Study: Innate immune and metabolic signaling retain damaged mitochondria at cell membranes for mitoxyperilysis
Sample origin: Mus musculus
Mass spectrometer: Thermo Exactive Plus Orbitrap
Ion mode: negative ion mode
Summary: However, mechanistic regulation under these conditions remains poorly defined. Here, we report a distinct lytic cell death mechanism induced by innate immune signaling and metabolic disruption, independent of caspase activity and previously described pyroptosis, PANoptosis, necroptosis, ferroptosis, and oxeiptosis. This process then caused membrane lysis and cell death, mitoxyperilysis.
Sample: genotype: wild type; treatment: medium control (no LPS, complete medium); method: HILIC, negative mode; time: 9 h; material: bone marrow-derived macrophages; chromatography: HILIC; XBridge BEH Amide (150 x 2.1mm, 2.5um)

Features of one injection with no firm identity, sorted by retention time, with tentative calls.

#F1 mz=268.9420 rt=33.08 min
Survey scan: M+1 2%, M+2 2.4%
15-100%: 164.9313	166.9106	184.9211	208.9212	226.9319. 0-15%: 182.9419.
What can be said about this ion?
Reads as inorganic or metal-containing ion. Estimated probability 0.80.

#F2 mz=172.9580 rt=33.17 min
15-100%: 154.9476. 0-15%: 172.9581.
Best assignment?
Reads as inorganic or metal-containing ion. Estimated probability 0.80.

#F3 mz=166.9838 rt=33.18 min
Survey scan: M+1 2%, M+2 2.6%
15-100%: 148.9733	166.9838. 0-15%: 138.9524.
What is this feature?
Reads as iron adduct ion (FeC3H11O2S-). Estimated probability 0.82.

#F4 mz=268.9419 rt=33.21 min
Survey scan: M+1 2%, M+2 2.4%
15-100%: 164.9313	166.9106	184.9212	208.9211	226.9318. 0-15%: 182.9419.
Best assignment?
Reads as inorganic or metal-containing ion. Estimated probability 0.80.

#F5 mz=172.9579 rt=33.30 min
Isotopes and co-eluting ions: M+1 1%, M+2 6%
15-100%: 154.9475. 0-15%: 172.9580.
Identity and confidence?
Reads as inorganic or metal-containing ion. Estimated probability 0.80.

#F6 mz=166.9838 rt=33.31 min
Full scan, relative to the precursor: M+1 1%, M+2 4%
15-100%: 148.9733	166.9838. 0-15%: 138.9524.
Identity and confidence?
Reads as iron adduct ion (FeC3H11O2S-). This scan alone may not settle the call. Estimated probability 0.80.

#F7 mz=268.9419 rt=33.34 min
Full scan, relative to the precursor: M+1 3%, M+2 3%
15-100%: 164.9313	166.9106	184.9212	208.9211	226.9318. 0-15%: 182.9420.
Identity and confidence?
Reads as inorganic or metal-containing ion. Estimated probability 0.80.

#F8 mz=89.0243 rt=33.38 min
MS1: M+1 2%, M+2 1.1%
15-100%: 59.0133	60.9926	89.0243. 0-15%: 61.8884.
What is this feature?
Neutral losses: C2H4 to 60.9926, CH2O to 59.0133. Best ion formula, uncertain: C3H5O3-. Estimated probability 0.74.

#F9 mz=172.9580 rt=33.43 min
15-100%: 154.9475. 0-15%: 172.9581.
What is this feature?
Reads as inorganic or metal-containing ion. Estimated probability 0.80.

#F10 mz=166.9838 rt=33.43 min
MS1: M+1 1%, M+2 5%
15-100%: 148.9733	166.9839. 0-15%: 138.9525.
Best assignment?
Reads as iron adduct ion (FeC3H11O2S-). This scan alone may not settle the call. Estimated probability 0.80.

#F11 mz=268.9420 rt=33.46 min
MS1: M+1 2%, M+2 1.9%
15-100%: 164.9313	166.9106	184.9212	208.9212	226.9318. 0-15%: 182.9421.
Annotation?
Reads as inorganic or metal-containing ion. Estimated probability 0.80.

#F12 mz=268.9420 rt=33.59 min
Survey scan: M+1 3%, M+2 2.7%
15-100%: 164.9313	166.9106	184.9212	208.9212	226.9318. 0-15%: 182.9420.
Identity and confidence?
Reads as inorganic or metal-containing ion. Estimated probability 0.80.

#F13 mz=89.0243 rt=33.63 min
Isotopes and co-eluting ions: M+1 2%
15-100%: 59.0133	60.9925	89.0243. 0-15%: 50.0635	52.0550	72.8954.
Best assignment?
Neutral losses: C2H4 to 60.9925, CH2O to 59.0133. C3H5O3-; most likely C3H6O3 as [M-H]-. No structure assigned. This scan alone may not settle the call. Estimated probability 0.83.
Structure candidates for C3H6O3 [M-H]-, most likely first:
  3-hydroxypropionic acid, O=C(O)CCO: 0.44
  Dihydroxyacetone, O=C(CO)CO: 0.12
  oxetane-2,2-diol, OC1(O)CCO1: 0.03
  something else: 0.41

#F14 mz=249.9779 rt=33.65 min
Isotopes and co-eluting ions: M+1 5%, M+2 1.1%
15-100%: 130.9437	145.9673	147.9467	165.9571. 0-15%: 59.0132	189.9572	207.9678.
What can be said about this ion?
Reads as inorganic or metal-containing ion. Estimated probability 0.80.

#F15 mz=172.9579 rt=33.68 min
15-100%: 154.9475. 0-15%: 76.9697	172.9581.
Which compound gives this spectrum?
Reads as inorganic or metal-containing ion. Estimated probability 0.80.

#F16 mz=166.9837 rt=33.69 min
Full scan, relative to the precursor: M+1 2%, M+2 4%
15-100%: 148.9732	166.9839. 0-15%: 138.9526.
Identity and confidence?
Reads as inorganic or metal-containing ion. Estimated probability 0.80.

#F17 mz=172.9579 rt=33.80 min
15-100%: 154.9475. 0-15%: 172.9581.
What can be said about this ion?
Reads as inorganic or metal-containing ion. Estimated probability 0.80.

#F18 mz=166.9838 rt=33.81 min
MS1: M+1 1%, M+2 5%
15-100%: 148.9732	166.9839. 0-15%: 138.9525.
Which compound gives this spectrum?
Reads as inorganic or metal-containing ion. Estimated probability 0.65.

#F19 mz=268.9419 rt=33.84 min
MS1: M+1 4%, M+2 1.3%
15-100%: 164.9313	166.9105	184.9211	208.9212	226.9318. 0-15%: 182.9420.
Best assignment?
Reads as inorganic or metal-containing ion. Estimated probability 0.80.

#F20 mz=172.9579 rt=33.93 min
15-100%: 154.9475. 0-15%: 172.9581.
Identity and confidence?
Reads as inorganic or metal-containing ion. Estimated probability 0.80.

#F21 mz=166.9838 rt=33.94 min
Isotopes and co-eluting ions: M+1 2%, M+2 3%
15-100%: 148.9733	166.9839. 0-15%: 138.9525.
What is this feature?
Reads as iron adduct ion (FeC3H11O2S-). This scan alone may not settle the call. Estimated probability 0.80.

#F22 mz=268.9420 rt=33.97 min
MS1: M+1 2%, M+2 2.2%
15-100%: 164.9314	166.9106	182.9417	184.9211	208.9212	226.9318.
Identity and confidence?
Reads as inorganic or metal-containing ion. Estimated probability 0.80.

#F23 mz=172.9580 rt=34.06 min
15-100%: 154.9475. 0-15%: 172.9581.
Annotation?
Reads as inorganic or metal-containing ion. Estimated probability 0.80.

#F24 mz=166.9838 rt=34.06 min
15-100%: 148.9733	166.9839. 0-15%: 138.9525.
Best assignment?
Reads as iron adduct ion (FeC3H11O2S-). This scan alone may not settle the call. Estimated probability 0.80.

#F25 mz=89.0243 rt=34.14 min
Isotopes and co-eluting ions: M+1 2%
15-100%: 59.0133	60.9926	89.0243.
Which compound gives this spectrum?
Neutral losses: C2H4 to 60.9926, CH2O to 59.0133. C3H5O3-; most likely C3H6O3 as [M-H]-. No structure assigned. Estimated probability 0.86.
Structure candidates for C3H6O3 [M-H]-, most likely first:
  3-hydroxypropionic acid, O=C(O)CCO: 0.23
  Dihydroxyacetone, O=C(CO)CO: 0.06
  monoethyl carbonate, CCOC(=O)O: 0.05
  oxetane-2,2-diol, OC1(O)CCO1: 0.05
  something else: 0.61
